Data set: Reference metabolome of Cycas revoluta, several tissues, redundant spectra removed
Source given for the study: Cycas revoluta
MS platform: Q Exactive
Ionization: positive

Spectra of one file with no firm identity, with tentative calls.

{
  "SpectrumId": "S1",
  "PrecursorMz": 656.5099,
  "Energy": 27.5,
  "peaks": [[55.0550, 51, "C4H7+"], [57.0708, 61, "C4H9+"], [67.0549, 79, "C5H7+"], [79.0548, 60, "C6H7+"], [81.0704, 100, "C6H9+"], [93.0705, 45, "C7H9+"], [95.0860, 64, "C7H11+"], [97.1016, 44, "C7H13+"], [291.1951, 69, "C18H27O3+"], [313.2727, 84, "C19H37O3+"]]
}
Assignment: Tentatively CCCCCCCCCCCCCCCC(=O)OCC(CO)OC(=O)CC=CCC1C(O)CC(O)C1C=CC(O)CCCCC or a related isomer (C37H66O8, [M+NH4]+). Class: Fatty Acyls. Confidence 0.50.

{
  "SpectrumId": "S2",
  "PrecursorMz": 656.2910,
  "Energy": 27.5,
  "peaks": [[69.0341, 6, "C4H5O+"], [85.0288, 15, "C4H5O2+"], [97.0287, 7, "C5H5O2+"], [105.0702, 31, "C8H9+"], [133.0647, 37, "C9H9O+"], [137.0595, 56, "C8H9O2+"], [163.0752, 13, "C10H11O2+"], [165.0909, 100, "C10H13O2+"], [191.1061, 6, "C12H15O2+"], [315.1585, 25, "C19H23O4+"]]
}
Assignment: Ion C31H46NO14+, likely [M+NH4]+ of C31H42O14; structure open. Confidence 0.73.

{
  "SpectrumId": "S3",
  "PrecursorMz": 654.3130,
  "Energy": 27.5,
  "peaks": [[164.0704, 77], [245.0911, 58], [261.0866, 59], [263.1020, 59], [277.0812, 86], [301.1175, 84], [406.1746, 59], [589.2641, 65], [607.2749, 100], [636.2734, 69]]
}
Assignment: No formula scored well. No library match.
